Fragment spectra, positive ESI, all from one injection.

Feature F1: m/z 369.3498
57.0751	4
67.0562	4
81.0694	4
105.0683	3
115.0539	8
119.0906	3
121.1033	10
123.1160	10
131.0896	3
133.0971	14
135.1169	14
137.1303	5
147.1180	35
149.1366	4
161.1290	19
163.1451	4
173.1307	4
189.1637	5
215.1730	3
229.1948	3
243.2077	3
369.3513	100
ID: Composition C27H45+; not identified further. Possibly formed in the source. Elutes at 9.5 min.

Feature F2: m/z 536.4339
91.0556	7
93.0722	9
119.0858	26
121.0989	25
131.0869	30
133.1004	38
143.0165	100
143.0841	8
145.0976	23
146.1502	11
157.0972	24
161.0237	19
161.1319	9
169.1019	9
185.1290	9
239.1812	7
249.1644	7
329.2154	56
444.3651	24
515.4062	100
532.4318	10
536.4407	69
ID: Fragments with one fitting formula: 169.1019 C13H13+, 161.1319 C12H17+, 133.1004 C10H13+, 119.0858 C9H11+. No formula scored well. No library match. Elutes at 9.6 min.

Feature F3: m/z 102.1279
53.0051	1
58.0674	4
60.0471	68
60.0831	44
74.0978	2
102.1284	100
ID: Tentative composition C6H16N+. Elutes at 9.6 min.

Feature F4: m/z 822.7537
453.3876	3
467.4043	12
481.4214	46	C30H57O4+
495.4366	38	C31H59O4+
509.4529	36	C32H61O4+
522.4508	4	C32H60NO4+
523.4653	11
524.4617	5
525.4676	3
537.4835	30	C34H65O4+
550.4754	2
551.4996	6	C35H67O4+
565.5160	8	C36H69O4+
576.4927	2
577.5063	2
603.5234	2
604.5294	3
605.5242	2
754.6871	100	C46H92NO6+ (C5H8 lost)
805.7026	2
ID: Tentative composition C51H100NO6+. Elutes at 9.9 min.

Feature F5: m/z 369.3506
119.0833	3
121.1015	3	C9H13+
123.1180	4
133.1003	7	C10H13+
135.1169	14	C10H15+
145.1003	2	C11H13+
147.1170	23	C11H15+
149.1333	7	C11H17+
159.1165	2	C12H15+
161.1305	15
163.1488	2	C12H19+
165.1627	2	C12H21+
175.1475	7	C13H19+ (C14H26 lost)
189.1638	4	C14H21+ (C13H24 lost)
203.1802	2	C15H23+ (C12H22 lost)
215.1777	4	C16H23+ (C11H22 lost)
219.2110	2	C16H27+ (C11H18 lost)
243.2090	4	C18H27+ (C9H18 lost)
257.2277	2	C19H29+ (C8H16 lost)
259.2452	3
261.2541	2
369.3498	100	C27H45+ (precursor)
ID: Tentatively Cholesterol, CC(C)CCCC(C)C1CCC2C3CC=C4CC(O)CCC4(C)C3CCC12C (C27H46O, [M+H-H2O]+). Class: Steroids and steroid derivatives. Elutes at 10.5 min.
Chance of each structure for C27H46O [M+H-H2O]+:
Cholesterol, CC(C)CCCC(C)C1CCC2C3CC=C4CC(O)CCC4(C)C3CCC12C 0.60
other 0.40

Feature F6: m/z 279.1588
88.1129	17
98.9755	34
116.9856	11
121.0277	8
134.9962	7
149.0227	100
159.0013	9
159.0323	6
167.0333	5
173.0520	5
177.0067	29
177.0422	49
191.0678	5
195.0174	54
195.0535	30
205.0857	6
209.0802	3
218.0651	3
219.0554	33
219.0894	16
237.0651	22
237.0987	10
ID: Likely formula C16H22O4 ([M+H]+, ion C16H23O4+). Some main peaks are unassigned, so the spectrum may be mixed. Elutes at 11.3 min.

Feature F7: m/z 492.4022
60.0826	2
102.1286	100	C6H16N+
391.2782	3
413.2658	10
478.3854	25	C29H52NO4+ (CH2 lost)
492.3994	7	C30H54NO4+ (precursor)
ID: Tentative composition C30H54NO4+. Elutes at 11.3 min.

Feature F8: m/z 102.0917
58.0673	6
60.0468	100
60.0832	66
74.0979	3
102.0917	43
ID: Tentative composition C5H12NO+. Elutes at 11.8 min.

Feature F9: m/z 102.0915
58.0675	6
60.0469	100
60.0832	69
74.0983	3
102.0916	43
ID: Tentative composition C5H12NO+. Elutes at 14.8 min.

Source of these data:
Run type: pooled QC
Dataset: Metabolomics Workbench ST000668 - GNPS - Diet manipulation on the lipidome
Keywords: Metabolomics Workbench, ST000668, MS analysis
